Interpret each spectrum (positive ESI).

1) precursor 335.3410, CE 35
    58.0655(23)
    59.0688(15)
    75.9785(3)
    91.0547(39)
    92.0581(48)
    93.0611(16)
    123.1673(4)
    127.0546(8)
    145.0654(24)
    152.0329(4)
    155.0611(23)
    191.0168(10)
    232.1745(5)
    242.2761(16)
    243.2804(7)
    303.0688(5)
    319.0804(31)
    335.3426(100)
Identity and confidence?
Small ions: 127.0546 C10H7+, 91.0547 C7H7+, 58.0655 C3H8N+. Possible markers: 91.0547 (benzyl or tropylium). Observed at 10.0 min.

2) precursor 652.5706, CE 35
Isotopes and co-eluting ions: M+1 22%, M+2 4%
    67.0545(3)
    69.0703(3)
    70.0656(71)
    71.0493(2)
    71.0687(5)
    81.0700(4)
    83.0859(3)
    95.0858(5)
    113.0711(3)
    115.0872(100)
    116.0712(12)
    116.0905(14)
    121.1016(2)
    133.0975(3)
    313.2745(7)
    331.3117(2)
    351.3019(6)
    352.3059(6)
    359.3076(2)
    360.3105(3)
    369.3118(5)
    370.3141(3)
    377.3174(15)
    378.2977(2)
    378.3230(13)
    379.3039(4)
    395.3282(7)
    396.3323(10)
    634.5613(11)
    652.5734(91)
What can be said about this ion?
Likely formula C39H74N2O5 ([M+H]+, ion C39H75N2O5+). Class: Carboxylic acids and derivatives. What was isolated is the M+1 isotope of that ion. Observed at 10.0 min.

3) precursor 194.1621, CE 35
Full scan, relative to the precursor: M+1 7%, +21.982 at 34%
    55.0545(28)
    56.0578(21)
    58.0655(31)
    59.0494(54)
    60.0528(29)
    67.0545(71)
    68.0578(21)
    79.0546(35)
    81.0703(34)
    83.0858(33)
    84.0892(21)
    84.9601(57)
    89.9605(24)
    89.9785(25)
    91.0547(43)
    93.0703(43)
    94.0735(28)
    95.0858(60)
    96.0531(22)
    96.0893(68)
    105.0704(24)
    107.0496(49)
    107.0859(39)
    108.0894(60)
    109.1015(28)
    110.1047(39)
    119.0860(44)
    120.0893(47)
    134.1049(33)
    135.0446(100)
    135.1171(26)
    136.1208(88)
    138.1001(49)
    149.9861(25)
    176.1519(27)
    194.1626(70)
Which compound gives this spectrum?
Ion formula C13H21O+; adduct and structure open. What was isolated is the M+1 isotope of that ion. Observed at 10.0 min.

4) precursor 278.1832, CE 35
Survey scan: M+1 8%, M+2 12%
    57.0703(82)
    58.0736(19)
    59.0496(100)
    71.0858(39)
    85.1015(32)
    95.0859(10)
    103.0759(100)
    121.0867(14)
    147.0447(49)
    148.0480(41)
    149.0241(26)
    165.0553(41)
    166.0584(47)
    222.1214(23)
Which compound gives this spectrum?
Ion formula probably C17H25O3+. What was isolated is the M+1 isotope of that ion. Observed at 10.1 min.

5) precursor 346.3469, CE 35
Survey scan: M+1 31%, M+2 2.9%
    53.9598(4)
    55.0545(4) <C4H7+>
    58.0656(30) <C3H8N+>
    91.0547(60) <C7H7+>
    121.0655(4)
    123.1493(4)
    145.9450(4)
    216.0870(4)
    243.0022(5)
    254.2852(20) <C17H36N+>
    299.0625(9)
    346.3489(100) <C24H44N+ precursor>
What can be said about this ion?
Likely benzyl-dimethyl-pentadecylazanium, CCCCCCCCCCCCCCC[N+](C)(C)Cc1ccccc1 or a close isomer (C24H44N, [M]+). Class: Benzene and substituted derivatives. Observed at 10.2 min.
Structure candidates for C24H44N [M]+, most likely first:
  benzyl-dimethyl-pentadecylazanium, CCCCCCCCCCCCCCC[N+](C)(C)Cc1ccccc1: 73%
  not listed: 27%

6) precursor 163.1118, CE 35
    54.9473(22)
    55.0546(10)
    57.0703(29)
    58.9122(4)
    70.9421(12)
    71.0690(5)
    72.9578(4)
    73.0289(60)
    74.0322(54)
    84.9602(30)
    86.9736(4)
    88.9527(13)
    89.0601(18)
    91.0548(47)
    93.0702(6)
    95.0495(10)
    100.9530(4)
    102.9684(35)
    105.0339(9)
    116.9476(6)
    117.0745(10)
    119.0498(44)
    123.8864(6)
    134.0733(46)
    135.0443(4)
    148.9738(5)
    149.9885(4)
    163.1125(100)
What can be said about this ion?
Ion formula probably C11H15O+. The spectrum may be mixed. Observed at 10.2 min.

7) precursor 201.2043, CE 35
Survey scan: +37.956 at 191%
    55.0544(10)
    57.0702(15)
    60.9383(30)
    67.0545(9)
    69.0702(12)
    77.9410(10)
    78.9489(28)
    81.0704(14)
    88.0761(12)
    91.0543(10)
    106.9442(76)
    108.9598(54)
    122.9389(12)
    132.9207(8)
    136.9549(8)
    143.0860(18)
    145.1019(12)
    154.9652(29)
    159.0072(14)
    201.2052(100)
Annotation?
Ion formula probably C12H26NO+. What was isolated is the M+1 isotope of that ion. Observed at 10.2 min.

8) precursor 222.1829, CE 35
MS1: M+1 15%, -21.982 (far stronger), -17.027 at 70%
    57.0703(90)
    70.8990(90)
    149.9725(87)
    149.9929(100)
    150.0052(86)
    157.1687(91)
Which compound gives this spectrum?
Ion formula C12H25NNaO+; adduct and structure open. Another ion of the same compound would help confirm this. Some main peaks are unassigned, so the spectrum may be mixed. Observed at 10.2 min.

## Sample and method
Organism: Vibrio cholerae
Instrument: Thermo Fusion Orbitrap
Study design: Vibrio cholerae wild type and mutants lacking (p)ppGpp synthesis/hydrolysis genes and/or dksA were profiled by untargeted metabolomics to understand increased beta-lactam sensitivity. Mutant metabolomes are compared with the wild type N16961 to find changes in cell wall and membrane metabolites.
Sample metadata: genotype: wild type; strain: N16961 background; method: rp pos; material: bacterial cells; sample source: Bacterial origin
Project: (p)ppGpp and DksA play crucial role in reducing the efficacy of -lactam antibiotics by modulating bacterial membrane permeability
